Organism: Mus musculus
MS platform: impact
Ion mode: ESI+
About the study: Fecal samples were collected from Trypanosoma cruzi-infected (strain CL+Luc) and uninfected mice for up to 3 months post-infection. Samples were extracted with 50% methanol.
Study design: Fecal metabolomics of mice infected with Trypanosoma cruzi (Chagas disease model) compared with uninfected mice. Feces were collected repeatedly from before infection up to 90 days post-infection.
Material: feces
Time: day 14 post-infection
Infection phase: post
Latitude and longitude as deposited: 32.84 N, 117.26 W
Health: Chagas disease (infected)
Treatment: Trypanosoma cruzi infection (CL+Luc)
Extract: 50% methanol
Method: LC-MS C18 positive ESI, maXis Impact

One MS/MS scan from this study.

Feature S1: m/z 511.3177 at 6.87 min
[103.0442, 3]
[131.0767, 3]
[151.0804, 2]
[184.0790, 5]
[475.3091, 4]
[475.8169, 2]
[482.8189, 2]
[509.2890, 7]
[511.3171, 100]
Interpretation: Composition C26H49NaO6P+; not identified further. This ion alone may not settle the call.
